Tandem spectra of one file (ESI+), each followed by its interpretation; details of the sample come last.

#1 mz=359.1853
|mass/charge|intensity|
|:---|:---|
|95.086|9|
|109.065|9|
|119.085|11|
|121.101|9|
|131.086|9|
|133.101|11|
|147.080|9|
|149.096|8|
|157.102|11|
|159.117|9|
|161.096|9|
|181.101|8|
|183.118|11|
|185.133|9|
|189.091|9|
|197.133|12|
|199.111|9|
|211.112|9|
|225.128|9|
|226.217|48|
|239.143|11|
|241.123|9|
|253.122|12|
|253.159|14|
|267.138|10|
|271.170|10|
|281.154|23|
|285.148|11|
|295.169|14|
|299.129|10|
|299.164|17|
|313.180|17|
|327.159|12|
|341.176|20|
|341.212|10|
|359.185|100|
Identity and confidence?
The ion is C21H27O5+. Estimated probability 1.00. RT 9.2 min.
Assigned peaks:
- 359.185: C21H27O5+ precursor
- 341.176: C21H25O4+ (H2O lost)
- 327.159: C20H23O4+ (CH4O lost)
- 313.180: C20H25O3+ (CH2O2 lost)
- 299.164: C19H23O3+ (C2H4O2 lost)
- 299.129: C18H19O4+ (C3H8O lost)
- 295.169: C20H23O2+ (CH2O2 + H2O lost)
- 285.148: C18H21O3+ (C3H6O2 lost)
- 281.154: C19H21O2+ (C2H6O3 lost)
- 271.170: C18H23O2+ (C3H4O3 lost)
- 267.138: C18H19O2+ (C3H8O3 lost)
- 253.159: C18H21O+
- 253.122: C17H17O2+
- 241.123: C16H17O2+
- 239.143: C17H19O+
- 225.128: C16H17O+
- 211.112: C15H15O+
- 199.111: C14H15O+
- 197.133: C15H17+
- 189.091: C12H13O2+
- 185.133: C14H17+
- 183.118: C14H15+
- 181.101: C14H13+
- 161.096: C11H13O+
- 159.117: C12H15+
- 157.102: C12H13+
- 149.096: C10H13O+
- 147.080: C10H11O+
- 133.101: C10H13+
- 131.086: C10H11+
- 121.101: C9H13+
- 119.085: C9H11+
- 109.065: C7H9O+
- 95.086: C7H11+

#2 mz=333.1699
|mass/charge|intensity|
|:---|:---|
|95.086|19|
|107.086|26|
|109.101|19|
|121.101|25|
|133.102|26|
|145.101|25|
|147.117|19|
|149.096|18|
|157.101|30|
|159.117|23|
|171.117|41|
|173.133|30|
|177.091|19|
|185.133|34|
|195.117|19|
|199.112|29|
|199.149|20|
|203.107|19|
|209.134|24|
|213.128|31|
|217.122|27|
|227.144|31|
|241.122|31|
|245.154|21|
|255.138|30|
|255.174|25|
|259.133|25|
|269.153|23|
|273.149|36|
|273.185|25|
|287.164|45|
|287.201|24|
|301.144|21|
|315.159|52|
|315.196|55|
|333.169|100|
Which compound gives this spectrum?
The ion is C19H25O5+. Estimated probability 0.99. RT 9.2 min.
Assigned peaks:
- 333.169: C19H25O5+ precursor
- 315.159: C19H23O4+ (H2O lost)
- 301.144: C18H21O4+ (CH4O lost)
- 287.164: C18H23O3+ (CH2O2 lost)
- 273.149: C17H21O3+ (C2H4O2 lost)
- 259.133: C16H19O3+ (C3H6O2 lost)
- 255.174: C18H23O+ (CH2O4 lost)
- 255.138: C17H19O2+ (C2H6O3 lost)
- 245.154: C16H21O2+ (C3H4O3 lost)
- 241.122: C16H17O2+ (C3H8O3 lost)
- 227.144: C16H19O+
- 217.122: C14H17O2+
- 213.128: C15H17O+
- 203.107: C13H15O2+
- 199.149: C15H19+
- 199.112: C14H15O+
- 195.117: C15H15+
- 185.133: C14H17+
- 177.091: C11H13O2+
- 173.133: C13H17+
- 171.117: C13H15+
- 159.117: C12H15+
- 157.101: C12H13+
- 149.096: C10H13O+
- 147.117: C11H15+
- 145.101: C11H13+
- 133.102: C10H13+
- 121.101: C9H13+
- 109.101: C8H13+
- 107.086: C8H11+
- 95.086: C7H11+

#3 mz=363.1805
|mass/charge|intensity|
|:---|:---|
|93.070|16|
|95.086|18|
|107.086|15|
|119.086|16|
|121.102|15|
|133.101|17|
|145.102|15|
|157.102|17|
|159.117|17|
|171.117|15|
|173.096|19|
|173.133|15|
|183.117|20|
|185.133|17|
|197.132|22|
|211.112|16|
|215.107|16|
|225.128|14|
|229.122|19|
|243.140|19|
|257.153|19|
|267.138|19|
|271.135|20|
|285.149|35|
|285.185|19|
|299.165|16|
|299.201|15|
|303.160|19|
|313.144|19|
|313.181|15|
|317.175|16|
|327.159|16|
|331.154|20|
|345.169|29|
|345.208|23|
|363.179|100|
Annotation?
Ion C20H27O6+, likely [M+H]+ of C20H26O6; structure open. Estimated probability 0.86. RT 9.2 min.
Assigned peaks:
- 363.179: C20H27O6+ precursor
- 345.169: C20H25O5+ (H2O lost)
- 331.154: C19H23O5+ (CH4O lost)
- 327.159: C20H23O4+ (2 H2O lost)
- 317.175: C19H25O4+ (CH2O2 lost)
- 313.144: C19H21O4+ (CH6O2 lost)
- 303.160: C18H23O4+ (C2H4O2 lost)
- 299.165: C19H23O3+ (CH2O2 + H2O lost)
- 285.185: C19H25O2+ (CH2O4 lost)
- 285.149: C18H21O3+ (C2H6O3 lost)
- 267.138: C18H19O2+ (C2H8O4 lost)
- 257.153: C17H21O2+
- 229.122: C15H17O2+
- 225.128: C16H17O+
- 215.107: C14H15O2+
- 211.112: C15H15O+
- 197.132: C15H17+
- 185.133: C14H17+
- 183.117: C14H15+
- 173.133: C13H17+
- 173.096: C12H13O+
- 171.117: C13H15+
- 159.117: C12H15+
- 157.102: C12H13+
- 145.102: C11H13+
- 133.101: C10H13+
- 121.102: C9H13+
- 119.086: C9H11+
- 107.086: C8H11+
- 95.086: C7H11+
- 93.070: C7H9+

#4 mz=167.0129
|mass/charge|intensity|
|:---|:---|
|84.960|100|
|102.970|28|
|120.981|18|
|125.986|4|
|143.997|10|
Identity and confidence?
Likely inorganic or metal-containing ion. Estimated probability 0.80. RT 9.2 min.

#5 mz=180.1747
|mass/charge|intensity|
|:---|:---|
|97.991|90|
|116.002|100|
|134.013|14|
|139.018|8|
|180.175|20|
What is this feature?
The ion is C12H22N+. A better scan would help confirm this. Much of the strong signal is not assigned to this ion. RT 9.2 min.

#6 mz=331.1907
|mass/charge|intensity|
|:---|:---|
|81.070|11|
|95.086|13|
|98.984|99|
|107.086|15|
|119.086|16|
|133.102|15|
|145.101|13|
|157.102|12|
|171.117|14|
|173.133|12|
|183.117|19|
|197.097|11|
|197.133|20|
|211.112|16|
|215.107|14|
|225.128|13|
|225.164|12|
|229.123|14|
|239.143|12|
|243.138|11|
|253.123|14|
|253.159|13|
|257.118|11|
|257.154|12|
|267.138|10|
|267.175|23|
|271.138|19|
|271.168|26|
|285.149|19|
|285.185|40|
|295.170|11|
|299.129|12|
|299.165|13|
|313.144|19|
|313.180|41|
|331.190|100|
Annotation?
The ion is C20H27O4+. Estimated probability 1.00. RT 9.3 min.
Assigned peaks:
- 331.190: C20H27O4+ precursor
- 313.180: C20H25O3+ (H2O lost)
- 299.165: C19H23O3+ (CH4O lost)
- 295.170: C20H23O2+ (2 H2O lost)
- 285.185: C19H25O2+ (CH2O2 lost)
- 285.149: C18H21O3+ (C2H6O lost)
- 267.175: C19H23O+ (CH2O2 + H2O lost)
- 267.138: C18H19O2+ (C2H8O2 lost)
- 257.154: C17H21O2+ (C3H6O2 lost)
- 257.118: C16H17O3+ (C4H10O lost)
- 253.159: C18H21O+ (C2H6O3 lost)
- 253.123: C17H17O2+ (C3H10O2 lost)
- 243.138: C16H19O2+ (C4H8O2 lost)
- 239.143: C17H19O+ (C3H8O3 lost)
- 229.123: C15H17O2+
- 225.164: C17H21+
- 225.128: C16H17O+
- 215.107: C14H15O2+
- 211.112: C15H15O+
- 197.133: C15H17+
- 197.097: C14H13O+
- 183.117: C14H15+
- 173.133: C13H17+
- 171.117: C13H15+
- 157.102: C12H13+
- 145.101: C11H13+
- 133.102: C10H13+
- 119.086: C9H11+
- 107.086: C8H11+
- 95.086: C7H11+
- 81.070: C6H9+

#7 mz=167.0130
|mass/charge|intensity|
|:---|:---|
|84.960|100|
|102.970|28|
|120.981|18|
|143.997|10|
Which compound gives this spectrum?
Likely inorganic or metal-containing ion. Estimated probability 0.80. RT 9.3 min.

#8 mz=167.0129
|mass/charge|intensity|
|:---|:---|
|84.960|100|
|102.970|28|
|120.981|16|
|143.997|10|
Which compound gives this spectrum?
Likely inorganic or metal-containing ion. Estimated probability 0.80. RT 9.4 min.

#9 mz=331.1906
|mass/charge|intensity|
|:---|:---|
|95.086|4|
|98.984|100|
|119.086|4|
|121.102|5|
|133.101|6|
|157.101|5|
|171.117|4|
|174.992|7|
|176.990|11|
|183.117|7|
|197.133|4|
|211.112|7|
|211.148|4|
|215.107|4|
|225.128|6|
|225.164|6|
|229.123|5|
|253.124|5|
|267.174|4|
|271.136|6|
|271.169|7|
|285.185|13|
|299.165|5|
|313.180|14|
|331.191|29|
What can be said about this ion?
The ion is C20H27O4+. Much of the strong signal is not assigned to this ion. RT 9.5 min.

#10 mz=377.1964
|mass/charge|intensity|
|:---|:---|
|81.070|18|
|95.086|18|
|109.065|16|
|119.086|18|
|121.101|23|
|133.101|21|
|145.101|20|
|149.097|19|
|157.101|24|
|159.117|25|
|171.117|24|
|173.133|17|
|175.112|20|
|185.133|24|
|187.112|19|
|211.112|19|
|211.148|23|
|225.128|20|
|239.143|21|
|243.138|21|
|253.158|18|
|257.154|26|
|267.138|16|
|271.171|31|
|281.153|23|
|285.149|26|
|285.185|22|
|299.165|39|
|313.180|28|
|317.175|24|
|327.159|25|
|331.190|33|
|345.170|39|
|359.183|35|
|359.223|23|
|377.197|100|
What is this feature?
Ion C21H29O6+, likely [M+H]+ of C21H28O6; structure open. Estimated probability 0.87. RT 9.5 min.
Assigned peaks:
- 377.197: C21H29O6+ precursor
- 345.170: C20H25O5+ (CH4O lost)
- 331.190: C20H27O4+ (CH2O2 lost)
- 327.159: C20H23O4+ (CH6O2 lost)
- 317.175: C19H25O4+ (C2H4O2 lost)
- 313.180: C20H25O3+ (CH2O2 + H2O lost)
- 299.165: C19H23O3+ (C2H6O3 lost)
- 285.185: C19H25O2+ (C2H4O4 lost)
- 285.149: C18H21O3+ (C3H8O3 lost)
- 281.153: C19H21O2+ (C2H8O4 lost)
- 271.171: C18H23O2+
- 267.138: C18H19O2+
- 257.154: C17H21O2+
- 253.158: C18H21O+
- 243.138: C16H19O2+
- 239.143: C17H19O+
- 225.128: C16H17O+
- 211.148: C16H19+
- 211.112: C15H15O+
- 187.112: C13H15O+
- 185.133: C14H17+
- 175.112: C12H15O+
- 173.133: C13H17+
- 171.117: C13H15+
- 159.117: C12H15+
- 157.101: C12H13+
- 149.097: C10H13O+
- 145.101: C11H13+
- 133.101: C10H13+
- 121.101: C9H13+
- 119.086: C9H11+
- 109.065: C7H9O+
- 95.086: C7H11+
- 81.070: C6H9+

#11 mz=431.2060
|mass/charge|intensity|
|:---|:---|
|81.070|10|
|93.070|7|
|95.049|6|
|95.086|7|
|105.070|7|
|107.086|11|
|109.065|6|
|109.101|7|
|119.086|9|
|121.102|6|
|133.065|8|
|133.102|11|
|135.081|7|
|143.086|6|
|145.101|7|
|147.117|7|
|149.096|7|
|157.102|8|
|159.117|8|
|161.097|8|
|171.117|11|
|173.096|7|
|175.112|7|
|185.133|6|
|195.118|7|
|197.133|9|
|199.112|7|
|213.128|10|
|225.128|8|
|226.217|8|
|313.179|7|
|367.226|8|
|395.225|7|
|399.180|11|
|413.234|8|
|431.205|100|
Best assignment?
Ion formula probably C24H31O7+. A better scan would help confirm this. Estimated probability 0.72. RT 9.5 min.
Assigned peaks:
- 431.205: C24H31O7+ precursor
- 399.180: C23H27O6+ (CH4O lost)
- 313.179: C20H25O3+
- 225.128: C16H17O+
- 213.128: C15H17O+
- 199.112: C14H15O+
- 197.133: C15H17+
- 195.118: C15H15+
- 185.133: C14H17+
- 175.112: C12H15O+
- 173.096: C12H13O+
- 171.117: C13H15+
- 161.097: C11H13O+
- 159.117: C12H15+
- 157.102: C12H13+
- 149.096: C10H13O+
- 147.117: C11H15+
- 145.101: C11H13+
- 143.086: C11H11+
- 135.081: C9H11O+
- 133.102: C10H13+
- 133.065: C9H9O+
- 121.102: C9H13+
- 119.086: C9H11+
- 109.101: C8H13+
- 109.065: C7H9O+
- 107.086: C8H11+
- 105.070: C8H9+
- 95.086: C7H11+
- 95.049: C6H7O+
- 93.070: C7H9+
- 81.070: C6H9+

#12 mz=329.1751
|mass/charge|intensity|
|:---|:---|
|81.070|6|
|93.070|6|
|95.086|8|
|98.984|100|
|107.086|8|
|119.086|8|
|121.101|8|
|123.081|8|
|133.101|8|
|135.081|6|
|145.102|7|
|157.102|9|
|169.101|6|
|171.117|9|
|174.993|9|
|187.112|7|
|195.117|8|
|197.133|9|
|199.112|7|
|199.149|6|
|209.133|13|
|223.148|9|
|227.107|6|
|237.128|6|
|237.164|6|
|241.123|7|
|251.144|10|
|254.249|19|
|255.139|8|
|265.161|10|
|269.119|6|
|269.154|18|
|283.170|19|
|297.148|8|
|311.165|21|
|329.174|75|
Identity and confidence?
The ion is C20H25O4+. RT 9.5 min.

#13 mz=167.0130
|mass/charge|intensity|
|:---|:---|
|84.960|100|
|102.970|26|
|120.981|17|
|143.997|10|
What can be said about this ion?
Likely inorganic or metal-containing ion. Estimated probability 0.80. RT 9.5 min.

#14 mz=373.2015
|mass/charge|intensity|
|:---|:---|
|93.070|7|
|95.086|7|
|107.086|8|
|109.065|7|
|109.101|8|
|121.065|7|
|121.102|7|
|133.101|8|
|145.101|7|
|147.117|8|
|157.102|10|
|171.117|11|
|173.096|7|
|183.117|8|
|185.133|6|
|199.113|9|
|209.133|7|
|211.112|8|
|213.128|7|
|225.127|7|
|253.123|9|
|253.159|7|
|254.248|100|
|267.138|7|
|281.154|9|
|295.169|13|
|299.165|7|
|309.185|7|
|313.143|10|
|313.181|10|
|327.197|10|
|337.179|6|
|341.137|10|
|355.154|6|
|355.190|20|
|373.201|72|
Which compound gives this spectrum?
The ion is C22H29O5+. RT 9.5 min.

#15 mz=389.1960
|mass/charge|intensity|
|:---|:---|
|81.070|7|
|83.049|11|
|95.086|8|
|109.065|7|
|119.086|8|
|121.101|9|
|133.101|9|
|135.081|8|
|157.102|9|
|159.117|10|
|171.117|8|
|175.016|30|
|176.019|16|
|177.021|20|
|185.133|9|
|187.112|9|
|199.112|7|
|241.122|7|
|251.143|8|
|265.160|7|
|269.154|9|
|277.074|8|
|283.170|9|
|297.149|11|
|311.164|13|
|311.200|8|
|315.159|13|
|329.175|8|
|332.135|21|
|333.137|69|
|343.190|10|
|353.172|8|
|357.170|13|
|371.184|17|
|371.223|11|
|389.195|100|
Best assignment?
Ion formula probably C20H30NaO6+. Estimated probability 0.70. RT 9.6 min.
Assigned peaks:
- 389.195: C20H30NaO6+ precursor
- 371.184: C20H28NaO5+ (H2O lost)
- 329.175: C20H25O4+ (H5NaO2 lost)
- 315.159: C19H23O4+ (CH7NaO2 lost)
- 311.164: C20H23O3+ (H7NaO3 lost)
- 297.149: C19H21O3+ (CH9NaO3 lost)
- 283.170: C19H23O2+
- 269.154: C18H21O2+
- 265.160: C19H21O+
- 251.143: C18H19O+
- 199.112: C14H15O+
- 187.112: C13H15O+
- 185.133: C14H17+
- 171.117: C13H15+
- 159.117: C12H15+
- 157.102: C12H13+
- 135.081: C9H11O+
- 133.101: C10H13+
- 121.101: C9H13+
- 119.086: C9H11+
- 109.065: C7H9O+
- 95.086: C7H11+
- 83.049: C5H7O+
- 81.070: C6H9+

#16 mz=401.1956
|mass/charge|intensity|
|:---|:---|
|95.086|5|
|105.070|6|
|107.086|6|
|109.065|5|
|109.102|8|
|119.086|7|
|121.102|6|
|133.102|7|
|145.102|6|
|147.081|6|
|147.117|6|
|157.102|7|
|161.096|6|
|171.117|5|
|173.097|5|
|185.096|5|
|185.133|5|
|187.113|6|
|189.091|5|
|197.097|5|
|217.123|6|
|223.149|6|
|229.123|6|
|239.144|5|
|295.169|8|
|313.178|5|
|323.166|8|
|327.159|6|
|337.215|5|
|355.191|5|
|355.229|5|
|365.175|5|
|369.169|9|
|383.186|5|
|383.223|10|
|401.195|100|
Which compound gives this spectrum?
Ion formula probably C23H29O6+. Estimated probability 0.80. RT 9.6 min.
Assigned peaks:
- 401.195: C23H29O6+ precursor
- 383.186: C23H27O5+ (H2O lost)
- 369.169: C22H25O5+ (CH4O lost)
- 365.175: C23H25O4+ (2 H2O lost)
- 355.191: C22H27O4+ (CH2O2 lost)
- 327.159: C20H23O4+ (C3H6O2 lost)
- 323.166: C21H23O3+ (C2H6O3 lost)
- 295.169: C20H23O2+
- 239.144: C17H19O+
- 229.123: C15H17O2+
- 223.149: C17H19+
- 217.123: C14H17O2+
- 197.097: C14H13O+
- 189.091: C12H13O2+
- 187.113: C13H15O+
- 185.133: C14H17+
- 185.096: C13H13O+
- 173.097: C12H13O+
- 171.117: C13H15+
- 161.096: C11H13O+
- 157.102: C12H13+
- 147.117: C11H15+
- 147.081: C10H11O+
- 145.102: C11H13+
- 133.102: C10H13+
- 121.102: C9H13+
- 119.086: C9H11+
- 109.102: C8H13+
- 109.065: C7H9O+
- 107.086: C8H11+
- 105.070: C8H9+
- 95.086: C7H11+

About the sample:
Source given for the study: environmental samples
Instrument: Q Exactive
Extract: solid phase extraction (PPL), methanol
Material: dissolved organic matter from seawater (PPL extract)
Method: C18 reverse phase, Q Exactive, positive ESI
Study: Lab ETNP 2017 and 2018
Accession: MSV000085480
